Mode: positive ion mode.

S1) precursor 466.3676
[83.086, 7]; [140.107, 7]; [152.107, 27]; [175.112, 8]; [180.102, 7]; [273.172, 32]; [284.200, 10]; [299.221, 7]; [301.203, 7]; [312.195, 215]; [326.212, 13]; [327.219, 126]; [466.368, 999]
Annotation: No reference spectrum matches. Ranked ion formulas (unconfirmed): C31H48NO2+, score 0.90. Assuming C31H48NO2+: main product ions: 326.212 C21H28NO2+, 312.195 C20H26NO2+, 284.200 C19H26NO+, 152.107 C9H14NO+. Retention time: 10.9 min.

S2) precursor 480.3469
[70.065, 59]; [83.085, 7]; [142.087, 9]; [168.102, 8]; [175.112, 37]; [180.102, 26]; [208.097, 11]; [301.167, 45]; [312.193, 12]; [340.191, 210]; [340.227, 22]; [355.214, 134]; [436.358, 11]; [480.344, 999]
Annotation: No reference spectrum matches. Ranked ion formulas (unconfirmed): C31H46NO3+, score 0.84. The first would be C31H45NO3 as [M+H]+. Assuming C31H46NO3+: main product ions: 436.358 C30H46NO+, 340.227 C22H30NO2+, 340.191 C21H26NO3+, 208.097 C11H14NO3+, 180.102 C10H14NO2+, 175.112 C12H15O+, 168.102 C9H14NO2+, 142.087 C7H12NO2+, 70.065 C4H8N+. Retention time: 10.9 min.

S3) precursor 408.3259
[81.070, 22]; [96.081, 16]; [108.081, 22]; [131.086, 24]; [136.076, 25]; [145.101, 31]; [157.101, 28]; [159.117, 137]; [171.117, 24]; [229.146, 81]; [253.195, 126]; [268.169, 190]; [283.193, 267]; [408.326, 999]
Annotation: Ion formula probably C28H42NO+. (p = 0.76). Retention time: 10.9 min.
Fragment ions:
  81.070: C6H9+
  96.081: C6H10N+
  108.081: C7H10N+
  131.086: C10H11+
  136.076: C8H10NO+
  145.101: C11H13+
  157.101: C12H13+
  159.117: C12H15+
  171.117: C13H15+
  229.146: C15H19NO+•
  253.195: C19H25+
  268.169: C18H22NO+
  283.193: C19H25NO+•
  408.326: C28H42NO+ (precursor)

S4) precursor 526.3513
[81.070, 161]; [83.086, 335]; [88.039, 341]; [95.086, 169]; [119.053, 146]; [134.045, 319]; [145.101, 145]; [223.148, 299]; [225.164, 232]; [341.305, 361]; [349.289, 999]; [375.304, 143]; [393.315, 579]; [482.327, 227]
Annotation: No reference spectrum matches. Ranked ion formulas (unconfirmed): C32H48NO5+, score 0.29. By mass alone: 145.101 C11H13+, 95.086 C7H11+, 88.039 C3H6NO2+, 83.086 C6H11+, 81.070 C6H9+. Retention time: 11.0 min.

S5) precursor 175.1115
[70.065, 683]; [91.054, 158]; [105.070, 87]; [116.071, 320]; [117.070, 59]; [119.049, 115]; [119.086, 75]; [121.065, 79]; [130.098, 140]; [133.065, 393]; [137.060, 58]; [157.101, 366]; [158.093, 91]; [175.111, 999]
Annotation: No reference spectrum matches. No confident formula. Precursor loses H2O to 157.101, C3H6 to 133.065, C4H8 to 119.049. By mass alone: 157.101 C12H13+, 121.065 C8H9O+, 119.086 C9H11+, 117.070 C9H9+, 105.070 C8H9+, 91.054 C7H7+. Retention time: 11.0 min.

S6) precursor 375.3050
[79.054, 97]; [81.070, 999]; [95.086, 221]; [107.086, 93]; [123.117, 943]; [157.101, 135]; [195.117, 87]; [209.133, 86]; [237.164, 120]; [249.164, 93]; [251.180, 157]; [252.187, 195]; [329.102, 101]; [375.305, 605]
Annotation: Ion formula probably C28H39+. (p = 0.89). Retention time: 11.0 min.
Fragment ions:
  79.054: C6H7+
  81.070: C6H9+
  95.086: C7H11+
  107.086: C8H11+
  123.117: C9H15+
  157.101: C12H13+
  195.117: C15H15+
  209.133: C16H17+
  237.164: C18H21+
  249.164: C19H21+
  251.180: C19H23+
  252.187: C19H24+•
  375.305: C28H39+ (precursor)

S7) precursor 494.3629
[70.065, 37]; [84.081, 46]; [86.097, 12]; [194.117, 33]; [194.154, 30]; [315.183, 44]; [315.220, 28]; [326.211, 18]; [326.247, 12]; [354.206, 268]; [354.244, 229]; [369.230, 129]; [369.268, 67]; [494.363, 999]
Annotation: Ion formula probably C32H48NO3+. Another ion of the same compound would help confirm this. (p = 0.64). Retention time: 11.0 min.
Fragment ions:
  70.065: C4H8N+
  84.081: C5H10N+
  86.097: C5H12N+
  194.117: C11H16NO2+
  194.154: C12H20NO+
  315.183: C19H25NO3+•
  315.220: C20H29NO2+•
  326.211: C21H28NO2+
  326.247: C22H32NO+
  354.206: C22H28NO3+
  354.244: C23H32NO2+
  369.230: C23H31NO3+•
  369.268: C24H35NO2+•
  494.363: C32H48NO3+ (precursor)

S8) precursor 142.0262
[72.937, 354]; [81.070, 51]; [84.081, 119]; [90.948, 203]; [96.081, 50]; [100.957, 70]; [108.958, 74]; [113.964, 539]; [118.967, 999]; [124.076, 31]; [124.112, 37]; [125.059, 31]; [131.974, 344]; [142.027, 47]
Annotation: Likely inorganic or metal-containing ion. (p = 0.80). Retention time: 11.1 min.

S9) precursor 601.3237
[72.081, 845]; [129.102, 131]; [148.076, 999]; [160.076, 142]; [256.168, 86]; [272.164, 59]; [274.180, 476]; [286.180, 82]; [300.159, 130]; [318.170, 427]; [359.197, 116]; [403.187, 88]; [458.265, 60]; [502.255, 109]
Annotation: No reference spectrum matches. No confident formula. By mass alone: 129.102 C6H13N2O+, 72.081 C4H10N+. Retention time: 11.1 min.

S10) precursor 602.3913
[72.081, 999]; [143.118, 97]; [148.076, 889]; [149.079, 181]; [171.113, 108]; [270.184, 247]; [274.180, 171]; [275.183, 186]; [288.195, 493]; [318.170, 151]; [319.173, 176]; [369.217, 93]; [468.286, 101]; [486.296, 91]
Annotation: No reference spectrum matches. No confident formula. By mass alone: 143.118 C7H15N2O+, 72.081 C4H10N+. Retention time: 11.2 min.

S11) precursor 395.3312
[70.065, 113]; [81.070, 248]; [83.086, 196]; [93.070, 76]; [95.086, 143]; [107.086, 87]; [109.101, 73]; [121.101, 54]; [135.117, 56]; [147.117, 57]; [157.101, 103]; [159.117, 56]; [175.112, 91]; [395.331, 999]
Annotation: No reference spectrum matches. No confident formula. By mass alone: 159.117 C12H15+, 157.101 C12H13+, 147.117 C11H15+, 135.117 C10H15+, 121.101 C9H13+, 109.101 C8H13+, 107.086 C8H11+, 95.086 C7H11+, 93.070 C7H9+, 83.086 C6H11+, 81.070 C6H9+, 70.065 C4H8N+. Retention time: 11.2 min.

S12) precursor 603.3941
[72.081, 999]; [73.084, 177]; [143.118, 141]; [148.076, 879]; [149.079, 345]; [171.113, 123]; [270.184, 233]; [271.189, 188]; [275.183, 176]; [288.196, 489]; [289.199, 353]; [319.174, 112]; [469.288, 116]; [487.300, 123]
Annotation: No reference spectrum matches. No confident formula. By mass alone: 171.113 C8H15N2O2+, 143.118 C7H15N2O+, 72.081 C4H10N+. Retention time: 11.2 min.

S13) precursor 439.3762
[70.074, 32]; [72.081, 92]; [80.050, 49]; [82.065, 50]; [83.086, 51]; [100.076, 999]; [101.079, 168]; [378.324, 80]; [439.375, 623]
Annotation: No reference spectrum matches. No confident formula. By mass alone: 100.076 C5H10NO+, 83.086 C6H11+, 82.065 C5H8N+, 72.081 C4H10N+. Retention time: 11.2 min.

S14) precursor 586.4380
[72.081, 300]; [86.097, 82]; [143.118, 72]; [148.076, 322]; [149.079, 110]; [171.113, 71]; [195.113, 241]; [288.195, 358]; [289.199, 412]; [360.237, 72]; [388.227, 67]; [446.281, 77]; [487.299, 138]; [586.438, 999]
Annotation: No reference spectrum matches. No confident formula. By mass alone: 171.113 C8H15N2O2+, 143.118 C7H15N2O+, 86.097 C5H12N+, 72.081 C4H10N+. Retention time: 11.2 min.

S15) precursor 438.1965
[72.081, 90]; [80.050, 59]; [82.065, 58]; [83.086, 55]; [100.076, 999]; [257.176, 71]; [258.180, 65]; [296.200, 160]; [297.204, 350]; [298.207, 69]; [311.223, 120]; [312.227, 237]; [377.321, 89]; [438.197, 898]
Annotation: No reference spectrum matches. No confident formula. By mass alone: 100.076 C5H10NO+, 83.086 C6H11+, 82.065 C5H8N+, 80.050 C5H6N+, 72.081 C4H10N+. Retention time: 11.2 min.

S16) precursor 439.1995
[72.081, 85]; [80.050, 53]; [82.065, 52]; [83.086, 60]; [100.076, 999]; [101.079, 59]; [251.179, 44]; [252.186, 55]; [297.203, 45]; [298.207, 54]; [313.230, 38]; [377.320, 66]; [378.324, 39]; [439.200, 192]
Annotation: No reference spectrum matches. No confident formula. By mass alone: 100.076 C5H10NO+, 83.086 C6H11+, 82.065 C5H8N+, 80.050 C5H6N+, 72.081 C4H10N+. Retention time: 11.2 min.

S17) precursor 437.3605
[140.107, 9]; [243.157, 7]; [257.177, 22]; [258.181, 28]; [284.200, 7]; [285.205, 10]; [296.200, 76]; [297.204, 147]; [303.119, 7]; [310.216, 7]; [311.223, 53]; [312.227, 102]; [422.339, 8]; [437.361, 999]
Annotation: Ion formula probably C30H46NO+. What was isolated is the M+1 isotope of that ion. Retention time: 11.2 min.

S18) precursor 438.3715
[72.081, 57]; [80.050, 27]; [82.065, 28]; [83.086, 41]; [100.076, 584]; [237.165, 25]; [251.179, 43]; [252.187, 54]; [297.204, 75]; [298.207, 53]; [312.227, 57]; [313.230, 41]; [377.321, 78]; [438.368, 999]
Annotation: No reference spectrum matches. Ranked ion formulas (unconfirmed): C30H48NO+, score 0.29. By mass alone: 100.076 C5H10NO+, 83.086 C6H11+, 72.081 C4H10N+. Retention time: 11.2 min.

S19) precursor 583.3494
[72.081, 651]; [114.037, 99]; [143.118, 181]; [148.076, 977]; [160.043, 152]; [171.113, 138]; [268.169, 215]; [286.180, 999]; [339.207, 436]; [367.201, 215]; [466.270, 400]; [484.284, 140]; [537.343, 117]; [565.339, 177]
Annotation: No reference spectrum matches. Ranked ion formulas (unconfirmed): C32H47N4O6+, score 0.43. Precursor loses H2O to 565.339, CH2O2 to 537.343. By mass alone: 171.113 C8H15N2O2+, 143.118 C7H15N2O+, 72.081 C4H10N+. Retention time: 11.2 min.

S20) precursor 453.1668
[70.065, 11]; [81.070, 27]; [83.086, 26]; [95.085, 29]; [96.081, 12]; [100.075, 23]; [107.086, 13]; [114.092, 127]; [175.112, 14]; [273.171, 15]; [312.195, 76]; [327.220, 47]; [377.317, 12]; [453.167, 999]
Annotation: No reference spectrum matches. No confident formula. By mass alone: 114.092 C6H12NO+, 107.086 C8H11+, 96.081 C6H10N+, 95.085 C7H11+, 83.086 C6H11+, 81.070 C6H9+, 70.065 C4H8N+. Retention time: 11.2 min.

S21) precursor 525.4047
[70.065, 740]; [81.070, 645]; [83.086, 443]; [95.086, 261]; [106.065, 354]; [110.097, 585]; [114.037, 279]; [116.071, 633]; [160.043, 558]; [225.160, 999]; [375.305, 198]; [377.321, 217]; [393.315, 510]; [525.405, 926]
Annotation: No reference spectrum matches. Ranked ion formulas (unconfirmed): C33H53N2O3+, score 0.37. By mass alone: 116.071 C5H10NO2+, 110.097 C7H12N+, 106.065 C7H8N+, 95.086 C7H11+, 83.086 C6H11+, 81.070 C6H9+, 70.065 C4H8N+. Retention time: 11.2 min.

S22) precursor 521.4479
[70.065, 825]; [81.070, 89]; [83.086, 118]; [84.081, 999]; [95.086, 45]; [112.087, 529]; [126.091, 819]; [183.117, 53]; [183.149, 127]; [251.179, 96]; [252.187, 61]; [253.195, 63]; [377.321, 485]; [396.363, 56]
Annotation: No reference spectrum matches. Ranked ion formulas (unconfirmed): C35H57N2O+, score 0.18. By mass alone: 126.091 C7H12NO+, 112.087 C5H10N3+, 84.081 C5H10N+, 83.086 C6H11+, 81.070 C6H9+, 70.065 C4H8N+. Retention time: 11.3 min.

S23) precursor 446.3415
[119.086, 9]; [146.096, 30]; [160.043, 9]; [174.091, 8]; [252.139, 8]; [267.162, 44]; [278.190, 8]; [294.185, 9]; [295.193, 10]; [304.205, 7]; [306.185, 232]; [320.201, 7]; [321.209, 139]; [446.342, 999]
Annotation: Ion formula probably C31H44NO+. (p = 0.59). Retention time: 11.3 min.
Fragment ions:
  119.086: C9H11+
  146.096: C10H12N+
  267.162: C18H21NO+•
  306.185: C21H24NO+
  321.209: C22H27NO+•
  446.342: C31H44NO+ (precursor)

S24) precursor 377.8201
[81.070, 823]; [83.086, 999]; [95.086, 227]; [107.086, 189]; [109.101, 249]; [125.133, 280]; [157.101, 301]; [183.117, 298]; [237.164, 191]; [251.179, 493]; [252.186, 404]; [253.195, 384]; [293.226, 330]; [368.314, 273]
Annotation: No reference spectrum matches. No confident formula. By mass alone: 157.101 C12H13+, 125.133 C9H17+, 109.101 C8H13+, 107.086 C8H11+, 95.086 C7H11+, 83.086 C6H11+, 81.070 C6H9+. Retention time: 11.3 min.

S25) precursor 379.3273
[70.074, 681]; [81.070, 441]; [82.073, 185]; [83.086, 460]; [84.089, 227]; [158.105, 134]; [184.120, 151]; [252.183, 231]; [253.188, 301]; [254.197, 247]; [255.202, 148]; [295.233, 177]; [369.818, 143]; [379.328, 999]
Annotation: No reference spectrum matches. No confident formula. By mass alone: 83.086 C6H11+, 81.070 C6H9+. Retention time: 11.3 min.

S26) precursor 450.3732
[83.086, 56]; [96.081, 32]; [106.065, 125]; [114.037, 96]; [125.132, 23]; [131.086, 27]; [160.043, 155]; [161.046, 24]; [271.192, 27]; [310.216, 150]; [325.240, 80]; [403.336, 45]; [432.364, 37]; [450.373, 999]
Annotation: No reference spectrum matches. No confident formula. Precursor loses H2O to 432.364. By mass alone: 131.086 C10H11+, 125.132 C9H17+, 106.065 C7H8N+, 96.081 C6H10N+, 83.086 C6H11+. Retention time: 11.3 min.

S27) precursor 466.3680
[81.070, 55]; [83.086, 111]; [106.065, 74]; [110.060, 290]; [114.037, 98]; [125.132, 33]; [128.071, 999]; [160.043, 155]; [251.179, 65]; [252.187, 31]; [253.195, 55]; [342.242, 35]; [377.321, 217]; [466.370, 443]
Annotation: Ion formula probably C31H48NO2+. Another ion of the same compound would help confirm this. (p = 0.52). Retention time: 11.4 min.
Fragment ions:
  81.070: C6H9+
  83.086: C6H11+
  106.065: C7H8N+
  110.060: C6H8NO+
  128.071: C6H10NO2+
  251.179: C19H23+
  253.195: C19H25+
  377.321: C28H41+ (C3H7NO2 lost)
  466.370: C31H48NO2+ (precursor)

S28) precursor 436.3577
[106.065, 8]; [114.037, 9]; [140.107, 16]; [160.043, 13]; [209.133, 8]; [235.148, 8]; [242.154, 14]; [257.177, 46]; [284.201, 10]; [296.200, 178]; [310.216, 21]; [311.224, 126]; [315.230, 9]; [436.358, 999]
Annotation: Ion formula probably C30H46NO+. (p = 0.76). Retention time: 11.4 min.
Structure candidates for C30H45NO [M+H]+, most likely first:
  C=C(CCC(C)C1CCN=C2C3=C(CCC21C)C1(C)C=CC(=O)C(C)(C)C1CC3)C(C)C (in silico) 0.10
  something else 0.90
Fragment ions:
  106.065: C7H8N+
  140.107: C8H14NO+
  209.133: C16H17+
  235.148: C18H19+
  242.154: C16H20NO+
  257.177: C17H23NO+•
  284.201: C19H26NO+
  296.200: C20H26NO+
  310.216: C21H28NO+
  311.224: C21H29NO+•
  436.358: C30H46NO+ (precursor)

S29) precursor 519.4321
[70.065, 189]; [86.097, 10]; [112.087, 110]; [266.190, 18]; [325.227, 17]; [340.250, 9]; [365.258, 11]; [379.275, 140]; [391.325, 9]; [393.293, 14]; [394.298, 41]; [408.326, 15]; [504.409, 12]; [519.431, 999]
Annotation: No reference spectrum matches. No confident formula. By mass alone: 112.087 C5H10N3+, 86.097 C5H12N+, 70.065 C4H8N+. Retention time: 11.4 min.

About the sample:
Organism: Ampelomyces
MS platform: Q Exactive
Study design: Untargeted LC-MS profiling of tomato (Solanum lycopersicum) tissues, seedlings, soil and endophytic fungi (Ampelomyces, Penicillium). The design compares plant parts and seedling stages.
Run details: method: Scherzo column, positive ESI, Q Exactive; time: 1 month; material: fungal Mycelia; extract: methanol-water (1:1)
Study: Tomato Endophyte Positive Mode
